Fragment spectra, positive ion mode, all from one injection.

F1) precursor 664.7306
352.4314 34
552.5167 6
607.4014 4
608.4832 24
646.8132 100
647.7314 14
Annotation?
Likely inorganic or metal-containing ion. Confidence 0.80. RT 4400 s.

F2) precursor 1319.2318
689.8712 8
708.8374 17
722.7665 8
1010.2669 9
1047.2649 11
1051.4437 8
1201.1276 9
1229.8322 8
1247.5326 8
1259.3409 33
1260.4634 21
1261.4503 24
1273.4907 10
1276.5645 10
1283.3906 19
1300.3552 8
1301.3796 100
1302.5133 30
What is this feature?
Tentative composition C90H160NO4+. This ion alone may not settle the call. RT 4401 s.

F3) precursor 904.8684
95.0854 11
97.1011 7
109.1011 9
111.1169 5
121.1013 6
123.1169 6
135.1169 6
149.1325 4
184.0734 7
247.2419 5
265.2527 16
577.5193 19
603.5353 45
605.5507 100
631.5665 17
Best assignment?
Tentative composition C58H114NO5+. This scan alone may not settle the call. Confidence 0.71. RT 4403 s.
Peak assignments: 605.5507 C39H73O4+ | 577.5193 C37H69O4+ | 265.2527 C18H33O+ | 247.2419 C18H31+ | 149.1325 C11H17+ | 135.1169 C10H15+ | 123.1169 C9H15+ | 121.1013 C9H13+ | 111.1169 C8H15+ | 109.1011 C8H13+ | 97.1011 C7H13+ | 95.0854 C7H11+

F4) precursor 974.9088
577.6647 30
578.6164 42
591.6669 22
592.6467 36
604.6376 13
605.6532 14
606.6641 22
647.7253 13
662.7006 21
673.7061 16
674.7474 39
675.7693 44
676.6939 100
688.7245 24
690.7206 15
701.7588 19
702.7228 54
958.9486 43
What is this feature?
Tentative composition C62H120NO6+. RT 4404 s.

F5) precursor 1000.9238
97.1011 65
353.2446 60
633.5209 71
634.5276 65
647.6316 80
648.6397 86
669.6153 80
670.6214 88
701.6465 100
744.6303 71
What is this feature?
Tentative composition C64H122NO6+. RT 4406 s.
Peak assignments: 744.6303 C47H84O6+• | 701.6465 C46H85O4+ | 669.6153 C45H81O3+ | 647.6316 C43H83O3+ | 97.1011 C7H13+

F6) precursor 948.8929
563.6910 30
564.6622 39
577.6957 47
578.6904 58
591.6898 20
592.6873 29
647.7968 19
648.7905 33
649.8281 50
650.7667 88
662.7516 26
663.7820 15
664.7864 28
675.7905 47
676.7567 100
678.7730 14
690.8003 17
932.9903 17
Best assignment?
Tentative composition C60H118NO6+. RT 4409 s.

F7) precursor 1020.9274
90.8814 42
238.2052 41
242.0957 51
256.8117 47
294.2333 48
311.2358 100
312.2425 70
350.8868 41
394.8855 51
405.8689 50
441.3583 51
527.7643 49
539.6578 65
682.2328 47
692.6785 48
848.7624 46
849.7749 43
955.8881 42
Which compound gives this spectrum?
Tentative composition C67H122NO5+. This scan alone may not settle the call. RT 4409 s.

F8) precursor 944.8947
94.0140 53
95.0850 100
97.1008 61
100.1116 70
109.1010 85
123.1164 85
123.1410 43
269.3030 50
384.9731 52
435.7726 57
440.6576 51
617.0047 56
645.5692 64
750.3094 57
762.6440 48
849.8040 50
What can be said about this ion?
Tentative composition C61H118NO5+. This scan alone may not settle the call. Confidence 0.72. RT 4410 s.
Peak assignments: 849.8040 C58H105O3+ loss of C3H13NO2 | 645.5692 C41H75NO4+• | 123.1164 C9H15+ | 109.1010 C8H13+ | 97.1008 C7H13+ | 95.0850 C7H11+

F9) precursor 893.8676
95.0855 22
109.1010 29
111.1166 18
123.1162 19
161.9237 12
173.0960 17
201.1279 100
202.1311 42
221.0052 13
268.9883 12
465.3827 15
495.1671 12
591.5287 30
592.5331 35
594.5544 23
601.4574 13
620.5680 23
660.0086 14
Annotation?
Tentative composition C57H114NO5+. The selected precursor is its M+1 isotope peak. RT 4412 s.

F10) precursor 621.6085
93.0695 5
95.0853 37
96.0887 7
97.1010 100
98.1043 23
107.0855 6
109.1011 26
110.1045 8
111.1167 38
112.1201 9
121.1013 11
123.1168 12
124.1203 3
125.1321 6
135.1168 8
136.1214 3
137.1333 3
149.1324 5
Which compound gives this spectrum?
Fragments with one fitting formula: 149.1324 C11H17+, 135.1168 C10H15+, 125.1321 C9H17+, 123.1168 C9H15+, 121.1013 C9H13+, 111.1167 C8H15+, 109.1011 C8H13+, 107.0855 C8H11+, 97.1010 C7H13+, 95.0853 C7H11+, 93.0695 C7H9+. Ranked ion formulas (unconfirmed): C43H77N2+ 0.21. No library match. RT 4416 s.

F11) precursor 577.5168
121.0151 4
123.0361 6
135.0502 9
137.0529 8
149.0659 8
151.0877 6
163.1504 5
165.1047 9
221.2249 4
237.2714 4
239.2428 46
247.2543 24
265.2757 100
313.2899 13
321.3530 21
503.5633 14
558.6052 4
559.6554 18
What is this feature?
Tentative composition C37H69O4+. This scan alone may not settle the call. Much of the strong signal is not assigned to this ion. RT 4417 s.

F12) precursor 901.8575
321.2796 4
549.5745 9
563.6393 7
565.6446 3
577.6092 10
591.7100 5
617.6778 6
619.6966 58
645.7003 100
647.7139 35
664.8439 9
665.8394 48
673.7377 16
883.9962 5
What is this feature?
The ion is C59H113O5+. This scan alone may not settle the call. Much of the strong signal is not assigned to this ion. RT 4422 s.

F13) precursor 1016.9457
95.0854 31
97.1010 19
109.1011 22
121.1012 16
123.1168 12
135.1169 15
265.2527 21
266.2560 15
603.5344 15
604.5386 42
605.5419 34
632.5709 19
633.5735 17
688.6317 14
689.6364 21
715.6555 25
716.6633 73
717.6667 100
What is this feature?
Tentative composition C65H124NO6+. The selected precursor is its M+2 isotope peak. Confidence 0.70. RT 4424 s.

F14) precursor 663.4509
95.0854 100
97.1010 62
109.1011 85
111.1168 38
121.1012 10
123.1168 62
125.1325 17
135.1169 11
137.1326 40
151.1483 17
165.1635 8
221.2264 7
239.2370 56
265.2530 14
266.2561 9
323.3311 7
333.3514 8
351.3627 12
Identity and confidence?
[M+H]+ of C42H63O4P; best candidate, uncertain: Tris(2,4-di-tert-butylphenyl)phosphate, CC(C)(C)c1ccc(OP(=O)(Oc2ccc(C(C)(C)C)cc2C(C)(C)C)Oc2ccc(C(C)(C)C)cc2C(C)(C)C)c(C(C)(C)C)c1. This scan alone may not settle the call. Confidence 0.60. RT 4427 s.
Chance of each structure for C42H63O4P [M+H]+: Tris(2,4-di-tert-butylphenyl)phosphate, CC(C)(C)c1ccc(OP(=O)(Oc2ccc(C(C)(C)C)cc2C(C)(C)C)Oc2ccc(C(C)(C)C)cc2C(C)(C)C)c(C(C)(C)C)c1 0.60 | none of these 0.40
Peak assignments: 351.3627 C24H47O+ | 333.3514 C24H45+ | 323.3311 C22H43O+ | 265.2530 C18H33O+ | 239.2370 C16H31O+ | 221.2264 C16H29+ | 165.1635 C12H21+ | 151.1483 C11H19+ | 137.1326 C10H17+ | 135.1169 C10H15+ | 125.1325 C9H17+ | 123.1168 C9H15+ | 121.1012 C9H13+ | 111.1168 C8H15+ | 109.1011 C8H13+ | 97.1010 C7H13+ | 95.0854 C7H11+

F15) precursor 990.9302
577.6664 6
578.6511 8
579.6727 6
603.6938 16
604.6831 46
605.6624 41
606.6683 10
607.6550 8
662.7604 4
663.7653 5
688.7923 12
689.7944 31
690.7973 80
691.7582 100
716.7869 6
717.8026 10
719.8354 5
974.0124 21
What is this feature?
Tentative composition C63H122NO6+. The selected precursor is its M+2 isotope peak. RT 4429 s.

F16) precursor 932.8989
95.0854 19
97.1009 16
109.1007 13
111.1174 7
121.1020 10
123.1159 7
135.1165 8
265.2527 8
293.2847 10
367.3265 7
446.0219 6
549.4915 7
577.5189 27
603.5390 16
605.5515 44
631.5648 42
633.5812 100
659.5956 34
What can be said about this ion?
Tentative composition C60H118NO5+. RT 4430 s.
Peak assignments: 633.5812 C41H77O4+ | 605.5515 C39H73O4+ | 577.5189 C37H69O4+ | 293.2847 C20H37O+ | 265.2527 C18H33O+ | 135.1165 C10H15+ | 121.1020 C9H13+ | 111.1174 C8H15+ | 109.1007 C8H13+ | 97.1009 C7H13+ | 95.0854 C7H11+

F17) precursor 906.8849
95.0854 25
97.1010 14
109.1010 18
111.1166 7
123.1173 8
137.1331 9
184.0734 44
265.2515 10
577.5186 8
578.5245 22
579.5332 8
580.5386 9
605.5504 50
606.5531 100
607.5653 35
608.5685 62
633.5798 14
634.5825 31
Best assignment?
Fragments with one fitting formula: 137.1331 C10H17+, 123.1173 C9H15+, 111.1166 C8H15+, 109.1010 C8H13+, 97.1010 C7H13+, 95.0854 C7H11+. Formula: undetermined. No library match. RT 4430 s.

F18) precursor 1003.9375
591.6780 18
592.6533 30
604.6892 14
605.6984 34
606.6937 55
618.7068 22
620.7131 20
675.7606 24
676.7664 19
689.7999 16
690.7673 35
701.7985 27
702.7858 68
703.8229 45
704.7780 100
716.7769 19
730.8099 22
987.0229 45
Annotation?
Tentative composition C64H124NO6+. The selected precursor is its M+1 isotope peak. Confidence 0.87. RT 4433 s.

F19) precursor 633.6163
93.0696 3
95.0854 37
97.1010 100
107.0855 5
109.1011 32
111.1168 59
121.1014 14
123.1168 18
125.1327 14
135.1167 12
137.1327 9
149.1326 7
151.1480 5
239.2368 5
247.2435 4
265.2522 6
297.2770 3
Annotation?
Ranked ion formulas (unconfirmed): C42H81O3+ 0.86. If right, neutral C42H80O3, [M+H]+. Assuming C42H81O3+: peaks explained: 265.2522 C18H33O+, 239.2368 C16H31O+, 151.1480 C11H19+, 149.1326 C11H17+, 137.1327 C10H17+, 135.1167 C10H15+, 125.1327 C9H17+, 123.1168 C9H15+, 121.1014 C9H13+, 111.1168 C8H15+, 109.1011 C8H13+, 107.0855 C8H11+, 97.1010 C7H13+, 95.0854 C7H11+. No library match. RT 4434 s.

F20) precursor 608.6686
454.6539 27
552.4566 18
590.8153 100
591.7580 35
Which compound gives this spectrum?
Likely inorganic or metal-containing ion. Confidence 0.80. RT 4438 s.

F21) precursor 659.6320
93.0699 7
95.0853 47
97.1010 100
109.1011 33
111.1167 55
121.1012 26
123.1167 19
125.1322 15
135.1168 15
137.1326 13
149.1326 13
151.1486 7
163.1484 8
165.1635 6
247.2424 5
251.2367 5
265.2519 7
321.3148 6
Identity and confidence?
Ranked ion formulas (unconfirmed): C44H83O3+ 0.83. If right, neutral C44H82O3, [M+H]+. Assuming C44H83O3+: main product ions: 321.3148 C22H41O+, 265.2519 C18H33O+, 251.2367 C17H31O+, 247.2424 C18H31+, 165.1635 C12H21+, 163.1484 C12H19+, 151.1486 C11H19+, 149.1326 C11H17+, 137.1326 C10H17+, 135.1168 C10H15+, 125.1322 C9H17+, 123.1167 C9H15+, 121.1012 C9H13+, 111.1167 C8H15+, 109.1011 C8H13+, 97.1010 C7H13+, 95.0853 C7H11+, 93.0699 C7H9+. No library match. RT 4439 s.

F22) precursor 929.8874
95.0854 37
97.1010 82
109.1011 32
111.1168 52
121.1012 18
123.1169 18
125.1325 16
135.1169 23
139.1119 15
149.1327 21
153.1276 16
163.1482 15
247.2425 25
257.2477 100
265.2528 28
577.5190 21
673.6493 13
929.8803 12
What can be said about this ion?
Ion C61H117O5+, likely [M+H]+ of C61H116O5; structure open. Confidence 0.81. RT 4446 s.
Peak assignments: 929.8803 precursor | 673.6493 C45H85O3+ | 577.5190 C37H69O4+ | 265.2528 C18H33O+ | 257.2477 C16H33O2+ | 247.2425 C18H31+ | 163.1482 C12H19+ | 153.1276 C10H17O+ | 149.1327 C11H17+ | 139.1119 C9H15O+ | 135.1169 C10H15+ | 125.1325 C9H17+ | 123.1169 C9H15+ | 121.1012 C9H13+ | 111.1168 C8H15+ | 109.1011 C8H13+ | 97.1010 C7H13+ | 95.0854 C7H11+

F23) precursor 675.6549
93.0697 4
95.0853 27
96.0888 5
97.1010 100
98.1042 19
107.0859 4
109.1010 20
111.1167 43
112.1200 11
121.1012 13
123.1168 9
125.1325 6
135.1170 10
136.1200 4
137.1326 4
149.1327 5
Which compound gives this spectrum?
Fragments with one fitting formula: 149.1327 C11H17+, 135.1170 C10H15+, 125.1325 C9H17+, 123.1168 C9H15+, 121.1012 C9H13+, 111.1167 C8H15+, 109.1010 C8H13+, 97.1010 C7H13+, 95.0853 C7H11+. Ranked ion formulas (unconfirmed): C47H83N2+ 0.10. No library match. RT 4447 s.

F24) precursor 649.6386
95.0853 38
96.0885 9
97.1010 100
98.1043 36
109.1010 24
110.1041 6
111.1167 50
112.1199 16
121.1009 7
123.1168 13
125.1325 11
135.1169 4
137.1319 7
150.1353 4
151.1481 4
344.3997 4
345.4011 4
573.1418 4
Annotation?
Fragments with one fitting formula: 137.1319 C10H17+, 125.1325 C9H17+, 123.1168 C9H15+, 121.1009 C9H13+, 111.1167 C8H15+, 109.1010 C8H13+, 97.1010 C7H13+, 95.0853 C7H11+. Ranked ion formulas (unconfirmed): C45H81N2+ 0.23. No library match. RT 4450 s.

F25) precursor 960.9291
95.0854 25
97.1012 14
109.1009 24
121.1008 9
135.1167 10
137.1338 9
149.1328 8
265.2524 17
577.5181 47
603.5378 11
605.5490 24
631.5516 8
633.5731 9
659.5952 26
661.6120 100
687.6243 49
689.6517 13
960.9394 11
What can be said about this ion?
Ion C62H122NO5+, likely [M+NH4]+ of C62H118O5; structure open. Confidence 0.73. RT 4461 s.
Peak assignments: 960.9394 precursor | 661.6120 C43H81O4+ | 605.5490 C39H73O4+ | 577.5181 C37H69O4+ | 265.2524 C18H33O+ | 149.1328 C11H17+ | 135.1167 C10H15+ | 121.1008 C9H13+ | 109.1009 C8H13+ | 97.1012 C7H13+ | 95.0854 C7H11+

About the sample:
Source: Homo sapiens
MS platform: LTQ Orbitrap Velos
Time: 12 hours
Treatment: MERS-CoV expressing RFP infection
Material: Calu-3 2B4 cells
Method: lipidomics, positive mode
Dataset: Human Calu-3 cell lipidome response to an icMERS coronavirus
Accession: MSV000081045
